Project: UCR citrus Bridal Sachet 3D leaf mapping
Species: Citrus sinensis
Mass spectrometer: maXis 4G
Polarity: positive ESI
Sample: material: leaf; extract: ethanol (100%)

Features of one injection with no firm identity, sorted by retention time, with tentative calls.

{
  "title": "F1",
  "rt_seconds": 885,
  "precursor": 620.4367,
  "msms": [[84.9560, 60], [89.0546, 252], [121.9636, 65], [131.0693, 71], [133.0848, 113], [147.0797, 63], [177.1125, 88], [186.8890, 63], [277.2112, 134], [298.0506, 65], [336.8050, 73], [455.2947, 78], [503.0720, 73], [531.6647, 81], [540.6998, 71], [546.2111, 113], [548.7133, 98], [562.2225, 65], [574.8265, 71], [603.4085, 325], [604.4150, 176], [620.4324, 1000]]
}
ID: Best ion formula, uncertain: C32H62NO10+.

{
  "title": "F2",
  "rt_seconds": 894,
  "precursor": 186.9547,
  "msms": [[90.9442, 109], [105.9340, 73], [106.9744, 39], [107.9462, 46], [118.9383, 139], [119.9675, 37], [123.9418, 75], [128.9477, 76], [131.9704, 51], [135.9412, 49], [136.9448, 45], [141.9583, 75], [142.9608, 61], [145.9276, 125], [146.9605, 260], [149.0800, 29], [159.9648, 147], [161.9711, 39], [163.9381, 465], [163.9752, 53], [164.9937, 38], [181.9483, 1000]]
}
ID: Reads as inorganic or metal-containing ion. Confidence 0.80.

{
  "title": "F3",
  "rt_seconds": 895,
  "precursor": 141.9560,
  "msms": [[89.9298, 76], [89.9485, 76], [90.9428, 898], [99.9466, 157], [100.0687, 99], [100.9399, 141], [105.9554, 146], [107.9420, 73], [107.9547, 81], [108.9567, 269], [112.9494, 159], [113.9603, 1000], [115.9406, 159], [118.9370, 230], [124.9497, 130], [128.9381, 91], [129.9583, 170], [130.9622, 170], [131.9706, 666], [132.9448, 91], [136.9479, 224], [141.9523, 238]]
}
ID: Reads as inorganic or metal-containing ion. Confidence 0.80.

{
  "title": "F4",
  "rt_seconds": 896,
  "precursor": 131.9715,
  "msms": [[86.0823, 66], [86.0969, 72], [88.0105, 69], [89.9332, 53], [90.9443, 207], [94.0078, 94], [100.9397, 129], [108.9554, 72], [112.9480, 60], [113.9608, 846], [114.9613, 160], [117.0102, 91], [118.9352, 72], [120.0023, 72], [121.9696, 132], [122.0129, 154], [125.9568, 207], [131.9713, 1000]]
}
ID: Reads as inorganic or metal-containing ion. This scan alone may not settle the call. Confidence 0.77.
